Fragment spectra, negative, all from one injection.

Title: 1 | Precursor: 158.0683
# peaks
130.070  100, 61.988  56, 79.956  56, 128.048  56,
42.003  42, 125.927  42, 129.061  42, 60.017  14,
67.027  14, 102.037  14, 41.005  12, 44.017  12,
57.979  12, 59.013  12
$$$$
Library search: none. No confident formula. tR 0.9 min.

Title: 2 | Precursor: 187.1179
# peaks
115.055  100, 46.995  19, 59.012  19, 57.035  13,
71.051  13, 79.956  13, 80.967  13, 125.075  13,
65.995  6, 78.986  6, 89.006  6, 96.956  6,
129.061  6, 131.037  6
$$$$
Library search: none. No confident formula. Fragments with one fitting formula: 57.035 C3H5O-. tR 0.9 min.

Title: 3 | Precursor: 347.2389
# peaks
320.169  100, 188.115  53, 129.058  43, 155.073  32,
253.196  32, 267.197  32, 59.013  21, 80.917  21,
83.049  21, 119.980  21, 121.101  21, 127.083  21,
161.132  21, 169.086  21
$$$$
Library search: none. No confident formula. Fragments with one fitting formula: 59.013 C2H3O2-. tR 0.9 min.

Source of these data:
Sample origin: Haliotis discus hannai
Mass spectrometer: ABI Sciex 5600 TripleTOF
Study design: Juvenile Pacific abalone were acclimated at 10 °C or 30 °C for 62 days, then exposed to acute 31 °C heat stress. Hepatopancreas metabolomes were compared before and after heat exposure to study metabolic adaptation to heat.
Material: hepatopancreas
Treatment: 31 °C acute heat for 3 hours
Method: negative ion mode, HILIC
Acclimation: 30 °C for 62 days
Sample: heat exposure: group H exposure to 31°C for 3hours
Study: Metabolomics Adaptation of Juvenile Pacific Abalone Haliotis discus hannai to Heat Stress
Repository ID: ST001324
